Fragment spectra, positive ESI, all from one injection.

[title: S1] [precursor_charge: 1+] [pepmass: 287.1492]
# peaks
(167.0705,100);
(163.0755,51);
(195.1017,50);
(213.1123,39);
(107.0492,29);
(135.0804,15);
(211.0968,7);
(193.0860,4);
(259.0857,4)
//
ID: Tentatively COc1cc(CCCO)cc(OC)c1OC(CO)CO (C14H22O6, [M+H]+). Likely class: Benzene and substituted derivatives. Elutes at 140 s.
Structure candidates for C14H22O6 [M+H]+, most likely first: COc1cc(CCCO)cc(OC)c1OC(CO)CO, p=68%; other, p=32%
Annotated peaks: 107.0492: C7H7O+; 135.0804: C9H11O+; 167.0705: C9H11O3+; 193.0860: C11H13O3+ (C3H10O3 lost); 195.1017: C11H15O3+ (C3H8O3 lost); 211.0968: C11H15O4+ (C3H8O2 lost); 213.1123: C11H17O4+ (C3H6O2 lost)

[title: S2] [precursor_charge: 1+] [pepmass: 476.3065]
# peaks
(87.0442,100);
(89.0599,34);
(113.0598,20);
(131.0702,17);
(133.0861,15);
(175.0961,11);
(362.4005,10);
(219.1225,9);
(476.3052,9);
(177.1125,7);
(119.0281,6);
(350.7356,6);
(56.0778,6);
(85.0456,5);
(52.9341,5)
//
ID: Likely decaethylene glycol, OCCOCCOCCOCCOCCOCCOCCOCCOCCOCCO (C20H42O11, [M+NH4]+). Likely class: Organooxygen compounds. Elutes at 142 s.
Structure candidates for C20H42O11 [M+NH4]+, most likely first: decaethylene glycol, OCCOCCOCCOCCOCCOCCOCCOCCOCCOCCO, p=71%; COC(COCCOCCOCCOCCOCCOCCOCCOCCO)OC, p=3%; other, p=26%
Annotated peaks: 87.0442: C4H7O2+; 89.0599: C4H9O2+ (*CCOCCO); 113.0598: C6H9O2+; 131.0702: C6H11O3+; 133.0861: C6H13O3+ (*CCOCCOCCO); 175.0961: C8H15O4+; 177.1125: C8H17O4+ (*CCOCCOCCOCCO); 219.1225: C10H19O5+; 476.3052: C20H46NO11+ precursor

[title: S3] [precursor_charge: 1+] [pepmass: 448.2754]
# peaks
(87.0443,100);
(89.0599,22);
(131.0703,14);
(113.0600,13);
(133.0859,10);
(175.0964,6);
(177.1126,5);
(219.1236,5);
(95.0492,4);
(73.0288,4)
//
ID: Ion formula probably C18H42NO11+. Elutes at 141 s.
Annotated peaks: 73.0288: C3H5O2+; 87.0443: C4H7O2+; 89.0599: C4H9O2+; 95.0492: C6H7O+; 113.0600: C6H9O2+; 131.0703: C6H11O3+; 133.0859: C6H13O3+; 175.0964: C8H15O4+; 177.1126: C8H17O4+; 219.1236: C10H19O5+

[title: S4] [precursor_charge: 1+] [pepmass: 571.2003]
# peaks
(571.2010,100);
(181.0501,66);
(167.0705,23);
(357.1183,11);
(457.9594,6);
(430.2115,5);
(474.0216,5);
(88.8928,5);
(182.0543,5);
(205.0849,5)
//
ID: Ion formula probably C26H35O14+. Another ion of the same compound would help confirm this. Elutes at 150 s.
Annotated peaks: 167.0705: C9H11O3+; 181.0501: C9H9O4+; 357.1183: C16H21O9+; 571.2010: C26H35O14+ precursor

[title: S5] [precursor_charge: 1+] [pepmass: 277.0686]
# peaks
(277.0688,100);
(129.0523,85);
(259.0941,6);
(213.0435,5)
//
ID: Tentatively 2-[2-(2-hydroxyethoxy)ethoxycarbonyl]benzoic acid, O=C(O)c1ccccc1C(=O)OCCOCCO (C12H14O6, [M+Na]+). Likely class: Benzene and substituted derivatives. Elutes at 150 s.
Structure candidates for C12H14O6 [M+Na]+, most likely first: 2-[2-(2-hydroxyethoxy)ethoxycarbonyl]benzoic acid, O=C(O)c1ccccc1C(=O)OCCOCCO, p=61%; other, p=39%
Annotated peaks: 129.0523: C4H10NaO3+; 277.0688: C12H14NaO6+ precursor

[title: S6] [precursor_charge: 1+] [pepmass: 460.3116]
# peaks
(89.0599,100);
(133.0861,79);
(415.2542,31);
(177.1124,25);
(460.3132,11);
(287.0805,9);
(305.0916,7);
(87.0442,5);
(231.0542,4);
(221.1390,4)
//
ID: Tentatively PEG-10EO, CCOCCOCCOCCOCCOCCOCCOCCOCCOCCO (C20H42O10, [M+NH4]+). Likely class: Organooxygen compounds. Elutes at 148 s.
Structure candidates for C20H42O10 [M+NH4]+, most likely first: PEG-10EO, CCOCCOCCOCCOCCOCCOCCOCCOCCOCCO, p=54%; other, p=46%
Annotated peaks: 87.0442: C4H7O2+; 89.0599: C4H9O2+; 133.0861: C6H13O3+; 177.1124: C8H17O4+; 221.1390: C10H21O5+; 415.2542: C18H39O10+ (C2H7N lost); 460.3132: C20H46NO10+ precursor

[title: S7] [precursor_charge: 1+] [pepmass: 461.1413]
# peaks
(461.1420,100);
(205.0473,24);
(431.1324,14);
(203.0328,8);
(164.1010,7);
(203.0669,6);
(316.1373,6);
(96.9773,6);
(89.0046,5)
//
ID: Ion formula C21H26NaO10+; adduct and structure open. A better scan would help confirm this. Elutes at 139 s.

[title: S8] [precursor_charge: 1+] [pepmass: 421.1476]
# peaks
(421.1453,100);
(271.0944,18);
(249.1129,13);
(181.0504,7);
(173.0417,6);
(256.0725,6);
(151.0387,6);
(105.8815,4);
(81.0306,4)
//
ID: Ion formula probably C19H26NaO9+. Elutes at 146 s.
Annotated peaks: 81.0306: C3H6NaO+; 151.0387: C8H7O3+; 173.0417: C5H10NaO5+; 181.0504: C9H9O4+; 249.1129: C14H17O4+; 271.0944: C14H16NaO4+; 421.1453: C19H26NaO9+ precursor

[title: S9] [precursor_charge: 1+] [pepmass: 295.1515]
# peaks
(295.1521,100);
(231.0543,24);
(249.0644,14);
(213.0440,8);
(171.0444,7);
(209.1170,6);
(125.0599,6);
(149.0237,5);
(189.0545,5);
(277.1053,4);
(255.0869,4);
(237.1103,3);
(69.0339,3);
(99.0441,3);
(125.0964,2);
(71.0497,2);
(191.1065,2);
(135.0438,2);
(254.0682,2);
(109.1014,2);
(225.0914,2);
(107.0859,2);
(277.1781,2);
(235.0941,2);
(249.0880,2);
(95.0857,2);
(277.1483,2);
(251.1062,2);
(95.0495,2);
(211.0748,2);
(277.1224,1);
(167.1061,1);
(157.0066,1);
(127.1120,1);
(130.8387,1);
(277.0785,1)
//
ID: Ion formula probably C14H24NaO5+. A better scan would help confirm this. Elutes at 147 s.

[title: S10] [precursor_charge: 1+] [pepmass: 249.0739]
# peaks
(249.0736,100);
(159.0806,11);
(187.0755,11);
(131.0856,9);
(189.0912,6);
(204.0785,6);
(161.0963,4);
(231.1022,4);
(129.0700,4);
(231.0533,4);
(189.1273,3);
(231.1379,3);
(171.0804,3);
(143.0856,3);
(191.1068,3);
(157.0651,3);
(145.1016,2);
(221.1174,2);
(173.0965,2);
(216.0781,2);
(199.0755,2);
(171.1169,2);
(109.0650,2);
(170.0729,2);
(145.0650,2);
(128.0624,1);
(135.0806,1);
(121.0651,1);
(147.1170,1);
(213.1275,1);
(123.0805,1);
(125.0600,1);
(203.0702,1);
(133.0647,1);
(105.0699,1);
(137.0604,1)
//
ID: By mass alone: 143.0856 C11H11+, 137.0604 C8H9O2+, 135.0806 C9H11O+, 131.0856 C10H11+, 125.0600 C7H9O2+, 123.0805 C8H11O+, 121.0651 C8H9O+, 109.0650 C7H9O+, 105.0699 C8H9+. No confident formula. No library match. Elutes at 151 s.

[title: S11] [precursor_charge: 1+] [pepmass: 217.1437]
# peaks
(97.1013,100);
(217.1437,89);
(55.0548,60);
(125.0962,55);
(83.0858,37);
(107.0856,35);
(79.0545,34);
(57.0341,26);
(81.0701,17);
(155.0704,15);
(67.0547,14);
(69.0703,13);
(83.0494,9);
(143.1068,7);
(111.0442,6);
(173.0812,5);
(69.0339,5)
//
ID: A weak lead: MG 8:0;O, C11H22O5, [M+H-H2O]+. Elutes at 151 s.
Annotated peaks: 55.0548: C4H7+; 57.0341: C3H5O+; 67.0547: C5H7+; 69.0339: C4H5O+; 69.0703: C5H9+; 79.0545: C6H7+; 81.0701: C6H9+; 83.0494: C5H7O+; 83.0858: C6H11+; 97.1013: C7H13+; 107.0856: C8H11+; 111.0442: C6H7O2+; 125.0962: C8H13O+ (C3H8O3 lost); 143.1068: C8H15O2+ (C3H6O2 lost); 155.0704: C8H11O3+ (C3H10O lost); 173.0812: C8H13O4+ (C3H8 lost); 217.1437: C11H21O4+ precursor

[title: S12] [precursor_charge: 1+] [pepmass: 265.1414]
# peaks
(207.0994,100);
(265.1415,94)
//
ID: Ion C13H22NaO4+, likely [M+Na]+ of C13H22O4; structure open. Elutes at 149 s.
Annotated peaks: 207.0994: C10H16NaO3+ (C3H6O lost); 265.1415: C13H22NaO4+ precursor

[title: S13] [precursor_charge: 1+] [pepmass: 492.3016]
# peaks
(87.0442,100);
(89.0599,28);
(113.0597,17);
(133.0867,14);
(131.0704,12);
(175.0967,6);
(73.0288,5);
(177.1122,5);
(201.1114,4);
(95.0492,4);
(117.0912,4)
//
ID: Tentatively OCCOCCOCCOCCOCCOOCCOCCOCCOCCOCCO or a related isomer (C20H42O12, [M+NH4]+). Likely class: Organooxygen compounds. Elutes at 149 s.
Structure candidates for C20H42O12 [M+NH4]+, most likely first: OCCOCCOCCOCCOCCOOCCOCCOCCOCCOCCO, p=20%; other, p=80%
Annotated peaks: 73.0288: C3H5O2+; 87.0442: C4H7O2+; 89.0599: C4H9O2+; 95.0492: C6H7O+; 113.0597: C6H9O2+; 117.0912: C6H13O2+; 131.0704: C6H11O3+; 133.0867: C6H13O3+; 175.0967: C8H15O4+; 177.1122: C8H17O4+; 201.1114: C10H17O4+

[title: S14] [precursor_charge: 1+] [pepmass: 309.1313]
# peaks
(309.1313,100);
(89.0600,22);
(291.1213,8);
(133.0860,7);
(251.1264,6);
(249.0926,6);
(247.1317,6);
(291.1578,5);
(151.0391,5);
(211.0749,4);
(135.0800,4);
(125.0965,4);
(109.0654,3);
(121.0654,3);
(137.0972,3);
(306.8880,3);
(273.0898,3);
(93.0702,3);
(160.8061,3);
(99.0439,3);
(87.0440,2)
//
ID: Ion formula probably C14H22NaO6+. Elutes at 147 s.
Annotated peaks: 87.0440: C4H7O2+; 89.0600: C4H9O2+; 93.0702: C7H9+; 99.0439: C5H7O2+; 109.0654: C7H9O+; 121.0654: C8H9O+; 125.0965: C8H13O+; 133.0860: C6H13O3+; 135.0800: C9H11O+; 137.0972: C9H13O+; 151.0391: C8H7O3+; 247.1317: C13H20NaO3+ (CH2O3 lost); 251.1264: C12H20NaO4+ (C2H2O2 lost); 291.1213: C14H20NaO5+ (H2O lost); 309.1313: C14H22NaO6+ precursor

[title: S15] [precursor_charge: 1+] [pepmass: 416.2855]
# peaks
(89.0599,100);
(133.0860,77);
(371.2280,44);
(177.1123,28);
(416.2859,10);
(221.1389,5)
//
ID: Ion C18H42NO9+, likely [M+NH4]+ of C18H38O9; structure open. Likely class: Organooxygen compounds. Elutes at 139 s.
Structure candidates for C18H38O9 [M+NH4]+, most likely first: 3,6,9,12,15,18,21,24-octaoxahexacosan-1-ol, CCOCCOCCOCCOCCOCCOCCOCCOCCO, p=41%; other, p=59%
Annotated peaks: 89.0599: C4H9O2+; 133.0860: C6H13O3+; 177.1123: C8H17O4+; 221.1389: C10H21O5+; 371.2280: C16H35O9+ (C2H7N lost); 416.2859: C18H42NO9+ precursor

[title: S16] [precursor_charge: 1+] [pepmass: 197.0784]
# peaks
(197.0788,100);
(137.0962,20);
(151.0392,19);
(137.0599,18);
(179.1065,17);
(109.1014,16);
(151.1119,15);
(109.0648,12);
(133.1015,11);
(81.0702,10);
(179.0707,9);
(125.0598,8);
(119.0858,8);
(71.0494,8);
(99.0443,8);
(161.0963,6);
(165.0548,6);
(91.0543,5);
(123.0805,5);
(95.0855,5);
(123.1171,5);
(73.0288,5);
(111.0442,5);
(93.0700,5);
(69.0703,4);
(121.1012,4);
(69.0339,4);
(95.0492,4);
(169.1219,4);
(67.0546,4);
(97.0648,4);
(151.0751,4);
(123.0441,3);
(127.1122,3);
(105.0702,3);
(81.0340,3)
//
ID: Ion formula probably C8H14NaO4+. Elutes at 148 s.
Structure candidates for C8H14O4 [M+Na]+, most likely first: Suberic acid, O=C(O)CCCCCCC(=O)O, p=13%; other, p=87%
Annotated peaks: 67.0546: C5H7+; 69.0339: C4H5O+; 69.0703: C5H9+; 71.0494: C4H7O+; 73.0288: C3H5O2+; 81.0340: C5H5O+; 81.0702: C6H9+; 91.0543: C7H7+; 93.0700: C7H9+; 95.0492: C6H7O+; 95.0855: C7H11+; 97.0648: C6H9O+; 99.0443: C5H7O2+ (C3H7NaO2 lost); 105.0702: C8H9+ (H5NaO4 lost); 109.0648: C7H9O+ (CH5NaO3 lost); 111.0442: C6H7O2+ (C2H7NaO2 lost); 123.0441: C7H7O2+ (CH7NaO2 lost); 123.0805: C8H11O+ (H3NaO3 lost); 125.0598: C7H9O2+ (CH5NaO2 lost); 137.0599: C8H9O2+ (H5NaO2 lost); 197.0788: C8H14NaO4+ precursor

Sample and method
Organism: Homo sapiens
Mass spectrometer: Q Exactive
Study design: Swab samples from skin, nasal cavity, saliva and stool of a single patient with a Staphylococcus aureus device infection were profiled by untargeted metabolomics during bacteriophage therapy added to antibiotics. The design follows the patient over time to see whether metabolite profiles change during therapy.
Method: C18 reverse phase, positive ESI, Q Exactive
Extract: ethanol-water (9:1)
Material: feces swab
Time: day 14
Clinical group: Staphylococcus aureus device infection
Treatment: bacteriophage therapy with antibiotics
Data set: Bacteriophage
